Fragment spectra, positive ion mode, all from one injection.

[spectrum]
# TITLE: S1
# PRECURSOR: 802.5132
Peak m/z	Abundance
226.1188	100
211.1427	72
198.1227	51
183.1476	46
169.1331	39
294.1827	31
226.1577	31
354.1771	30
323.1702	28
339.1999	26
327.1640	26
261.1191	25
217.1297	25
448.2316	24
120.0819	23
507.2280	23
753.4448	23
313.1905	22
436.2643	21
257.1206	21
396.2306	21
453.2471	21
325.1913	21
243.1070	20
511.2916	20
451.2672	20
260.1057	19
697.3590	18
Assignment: No confident formula. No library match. RT = 306 s

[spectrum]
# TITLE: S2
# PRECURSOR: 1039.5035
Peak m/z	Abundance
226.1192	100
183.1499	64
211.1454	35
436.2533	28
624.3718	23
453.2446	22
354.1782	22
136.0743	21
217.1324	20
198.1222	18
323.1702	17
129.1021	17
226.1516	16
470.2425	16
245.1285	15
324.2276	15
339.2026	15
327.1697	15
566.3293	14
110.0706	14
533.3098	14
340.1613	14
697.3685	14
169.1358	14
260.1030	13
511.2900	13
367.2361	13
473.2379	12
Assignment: By mass alone: 110.0706 C5H8N3+. No confident formula. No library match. RT = 303 s

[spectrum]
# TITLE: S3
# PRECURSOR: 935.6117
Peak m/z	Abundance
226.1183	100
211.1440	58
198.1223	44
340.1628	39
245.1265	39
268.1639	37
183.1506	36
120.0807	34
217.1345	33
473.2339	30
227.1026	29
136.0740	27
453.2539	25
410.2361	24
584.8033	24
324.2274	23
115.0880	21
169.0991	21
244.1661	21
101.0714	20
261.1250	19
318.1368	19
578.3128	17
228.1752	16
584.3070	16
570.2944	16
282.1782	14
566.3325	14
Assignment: By mass alone: 120.0807 C8H10N+, 101.0714 C4H9N2O+. Often a marker: 120.0807 (phenylalanine immonium); isomers are possible. No confident formula. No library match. RT = 295 s

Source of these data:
Organism: Homo sapiens
Acquired on: maXis
Method: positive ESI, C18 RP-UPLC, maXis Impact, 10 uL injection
Clinical group: healthy
Material: breast milk
Extract: methanol-water (4:1)
Tags: breast milk, GNPS, SEED CMI
